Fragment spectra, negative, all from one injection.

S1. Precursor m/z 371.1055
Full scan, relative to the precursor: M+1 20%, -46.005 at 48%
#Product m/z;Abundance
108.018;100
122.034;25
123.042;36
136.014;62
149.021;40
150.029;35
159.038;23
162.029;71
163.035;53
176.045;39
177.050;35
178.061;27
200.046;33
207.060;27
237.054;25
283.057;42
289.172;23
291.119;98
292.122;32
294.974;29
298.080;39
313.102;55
Low-mass fragments fit 122.034 C5H4N3O-. tR 1.4 min. CE 27.

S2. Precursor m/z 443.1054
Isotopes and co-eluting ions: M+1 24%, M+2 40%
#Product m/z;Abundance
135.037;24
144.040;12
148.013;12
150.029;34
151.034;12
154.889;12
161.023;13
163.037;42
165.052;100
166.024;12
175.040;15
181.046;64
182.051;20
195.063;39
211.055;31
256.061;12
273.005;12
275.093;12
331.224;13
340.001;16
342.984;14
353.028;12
Low-mass fragments fit 166.024 C6H4N3O3-, 150.029 C6H4N3O2-. Candidate ion formulas, none certain: C15H20N6O8P- 0.18. tR 2.1 min. CE 33.

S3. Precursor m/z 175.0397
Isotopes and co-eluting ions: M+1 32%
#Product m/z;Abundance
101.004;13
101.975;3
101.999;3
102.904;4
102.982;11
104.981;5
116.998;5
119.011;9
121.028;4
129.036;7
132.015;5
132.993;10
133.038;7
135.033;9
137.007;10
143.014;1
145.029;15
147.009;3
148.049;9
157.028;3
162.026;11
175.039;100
Losses from the precursor: C2H4 to 147.009, CH2O to 145.029, C3H6 to 132.993. tR 1.9 min. CE 12.

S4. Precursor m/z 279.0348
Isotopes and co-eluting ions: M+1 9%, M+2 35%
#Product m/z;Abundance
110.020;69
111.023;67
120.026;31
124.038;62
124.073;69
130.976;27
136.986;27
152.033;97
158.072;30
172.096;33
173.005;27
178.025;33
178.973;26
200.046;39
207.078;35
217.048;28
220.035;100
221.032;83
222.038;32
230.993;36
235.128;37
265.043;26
Candidate ion formulas, none certain: C10H7N4O6- 0.35. tR 3.6 min. CE 20.

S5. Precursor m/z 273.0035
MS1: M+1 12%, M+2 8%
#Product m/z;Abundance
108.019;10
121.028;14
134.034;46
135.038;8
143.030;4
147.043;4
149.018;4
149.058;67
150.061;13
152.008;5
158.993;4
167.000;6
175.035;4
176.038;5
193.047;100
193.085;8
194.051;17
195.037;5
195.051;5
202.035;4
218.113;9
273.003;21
Losses from the precursor: SO3 to 193.047. Low-mass fragments fit 108.019 C4H2N3O-. tR 2.0 min. CE 19.

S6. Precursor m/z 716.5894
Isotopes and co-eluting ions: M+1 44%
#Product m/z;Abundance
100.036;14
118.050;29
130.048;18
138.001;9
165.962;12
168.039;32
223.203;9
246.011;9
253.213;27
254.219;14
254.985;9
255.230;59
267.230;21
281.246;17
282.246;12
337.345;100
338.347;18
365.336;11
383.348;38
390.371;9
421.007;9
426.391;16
Low-mass fragments fit 168.039 C6H6N3O3-, 118.050 C4H8NO3-. tR 2.0 min. CE 55.

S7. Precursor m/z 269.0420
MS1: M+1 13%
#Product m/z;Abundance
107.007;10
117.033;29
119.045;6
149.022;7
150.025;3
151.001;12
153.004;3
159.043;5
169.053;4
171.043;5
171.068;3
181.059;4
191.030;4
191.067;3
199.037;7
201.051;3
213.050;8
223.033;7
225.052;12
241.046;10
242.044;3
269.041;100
Losses from the precursor: CO to 241.046, CO2 to 225.052. tR 1.4 min. CE 19.

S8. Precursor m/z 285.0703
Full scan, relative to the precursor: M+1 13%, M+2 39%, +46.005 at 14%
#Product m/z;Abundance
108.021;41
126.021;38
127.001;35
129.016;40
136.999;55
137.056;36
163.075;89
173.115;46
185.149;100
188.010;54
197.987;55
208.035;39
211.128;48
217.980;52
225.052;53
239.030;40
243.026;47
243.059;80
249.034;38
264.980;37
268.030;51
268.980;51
Losses from the precursor: C2H2O to 243.059, C2H6O to 239.030. tR 2.7 min. CE 20.

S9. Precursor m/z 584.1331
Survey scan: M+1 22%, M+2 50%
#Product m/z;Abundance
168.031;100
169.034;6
Candidate ion formulas, none certain: C24H30N3O10S2- 0.16. tR 2.4 min. CE 44.

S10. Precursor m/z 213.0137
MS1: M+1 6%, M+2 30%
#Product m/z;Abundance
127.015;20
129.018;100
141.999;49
Ion formula probably C7H5N2O6-. Confidence 0.61. tR 3.0 min. CE 15.
Structure candidates for C6H4N2O4 [M+HCOO]-, most likely first: 1,2-Dinitrobenzene, O=[N+]([O-])c1ccccc1[N+](=O)[O-], p=25% | other, p=75%
Peaks: 127.015 C4H3N2O3- (loss of C3H2O3) | 129.018 C5H5O4- (loss of C2N2O2)

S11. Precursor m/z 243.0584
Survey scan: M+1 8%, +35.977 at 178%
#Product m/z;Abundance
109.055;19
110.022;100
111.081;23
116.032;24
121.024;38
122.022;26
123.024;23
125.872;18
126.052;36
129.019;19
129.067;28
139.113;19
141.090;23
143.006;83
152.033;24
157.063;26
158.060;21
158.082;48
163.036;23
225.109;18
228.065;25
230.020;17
Low-mass fragments fit 129.019 C5H5O4-. tR 3.5 min. CE 17.

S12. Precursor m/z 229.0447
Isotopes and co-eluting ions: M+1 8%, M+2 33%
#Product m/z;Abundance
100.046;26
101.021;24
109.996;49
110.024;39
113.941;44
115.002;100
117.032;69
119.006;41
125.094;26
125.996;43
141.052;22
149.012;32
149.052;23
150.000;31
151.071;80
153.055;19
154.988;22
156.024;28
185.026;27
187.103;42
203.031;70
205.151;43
Low-mass fragments fit 115.002 C4H3O4-, 110.024 C5H4NO2-. tR 3.5 min. CE 16.

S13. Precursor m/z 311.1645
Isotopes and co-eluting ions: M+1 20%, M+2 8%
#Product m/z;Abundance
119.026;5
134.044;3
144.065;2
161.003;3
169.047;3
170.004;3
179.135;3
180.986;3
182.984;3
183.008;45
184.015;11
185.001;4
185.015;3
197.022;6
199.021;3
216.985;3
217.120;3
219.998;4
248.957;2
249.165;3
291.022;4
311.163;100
Candidate ion formulas, none certain: C20H23O3- 0.36. tR 3.1 min. CE 22.

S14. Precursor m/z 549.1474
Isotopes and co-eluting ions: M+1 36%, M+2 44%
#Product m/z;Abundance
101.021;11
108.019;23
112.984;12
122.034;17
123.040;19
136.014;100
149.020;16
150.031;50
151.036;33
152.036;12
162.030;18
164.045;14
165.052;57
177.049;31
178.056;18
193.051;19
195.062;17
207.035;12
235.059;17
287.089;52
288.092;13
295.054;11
Low-mass fragments fit 122.034 C5H4N3O-, 108.019 C4H2N3O-. tR 1.5 min. CE 41.

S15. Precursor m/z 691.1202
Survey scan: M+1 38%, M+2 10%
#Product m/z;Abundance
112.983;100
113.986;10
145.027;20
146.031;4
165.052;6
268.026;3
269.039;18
No confident match or formula. tR 3.0 min. CE 53.

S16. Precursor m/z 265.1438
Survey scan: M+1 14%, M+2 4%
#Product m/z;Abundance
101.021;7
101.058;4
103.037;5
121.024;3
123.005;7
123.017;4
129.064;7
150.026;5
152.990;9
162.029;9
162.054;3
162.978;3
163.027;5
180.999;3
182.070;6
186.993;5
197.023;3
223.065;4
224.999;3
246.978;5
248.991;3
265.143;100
Not annotated. tR 2.6 min. CE 19.

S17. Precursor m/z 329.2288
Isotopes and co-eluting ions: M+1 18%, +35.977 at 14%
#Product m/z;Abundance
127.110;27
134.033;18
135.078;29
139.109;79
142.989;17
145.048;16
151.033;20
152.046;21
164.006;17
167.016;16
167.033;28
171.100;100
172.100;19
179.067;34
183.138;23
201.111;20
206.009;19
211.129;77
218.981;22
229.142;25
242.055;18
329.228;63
No annotation. tR 3.4 min. CE 24.

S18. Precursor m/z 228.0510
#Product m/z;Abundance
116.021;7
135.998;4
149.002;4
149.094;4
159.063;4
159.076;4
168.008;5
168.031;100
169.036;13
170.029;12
Losses from the precursor: C2H4O2 to 168.031. tR 2.4 min. CE 16.

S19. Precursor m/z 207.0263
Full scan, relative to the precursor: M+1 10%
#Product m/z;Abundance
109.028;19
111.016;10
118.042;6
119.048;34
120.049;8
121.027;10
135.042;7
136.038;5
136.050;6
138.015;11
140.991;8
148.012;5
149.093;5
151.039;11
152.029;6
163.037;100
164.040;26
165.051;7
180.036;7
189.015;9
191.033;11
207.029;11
Losses from the precursor: CO2 to 163.037, C3H2O3 to 121.027. tR 2.4 min. CE 14.1.

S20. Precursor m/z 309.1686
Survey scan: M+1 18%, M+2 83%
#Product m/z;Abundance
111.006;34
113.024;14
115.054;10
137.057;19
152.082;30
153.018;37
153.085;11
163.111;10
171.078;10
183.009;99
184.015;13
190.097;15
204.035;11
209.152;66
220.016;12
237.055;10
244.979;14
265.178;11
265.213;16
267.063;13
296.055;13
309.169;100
Ion formula probably C17H25O5-. Much of the strong signal is not assigned to this ion. tR 2.2 min. CE 22.

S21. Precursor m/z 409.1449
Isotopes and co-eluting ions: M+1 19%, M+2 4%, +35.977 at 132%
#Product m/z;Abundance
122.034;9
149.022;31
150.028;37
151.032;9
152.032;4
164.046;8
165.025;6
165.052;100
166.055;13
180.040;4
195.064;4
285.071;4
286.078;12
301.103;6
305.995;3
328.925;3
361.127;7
Ion formula probably C20H25O9-. This spectrum alone may not be enough to confirm it. Much of the strong signal is not assigned to this ion. tR 3.3 min. CE 30.

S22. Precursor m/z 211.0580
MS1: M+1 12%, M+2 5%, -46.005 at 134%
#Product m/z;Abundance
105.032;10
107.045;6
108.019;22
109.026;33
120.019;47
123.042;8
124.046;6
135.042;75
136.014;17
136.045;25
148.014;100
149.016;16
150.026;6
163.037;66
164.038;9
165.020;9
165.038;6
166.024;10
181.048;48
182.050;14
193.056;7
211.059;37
Losses from the precursor: CH2O to 181.048. Low-mass fragments fit 166.024 C6H4N3O3-, 108.019 C4H2N3O-. Candidate ion formulas, none certain: C6H7N6O3- 0.19. tR 1.4 min. CE 14.

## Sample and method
Organism: Homo sapiens
Instrument: Agilent 6550 QTOF
Run details: method: HILIC negative mode; clinical group: unexplained infertility; material: follicular fluid; fertility status: UI; sample source: Follicular fluid
Project: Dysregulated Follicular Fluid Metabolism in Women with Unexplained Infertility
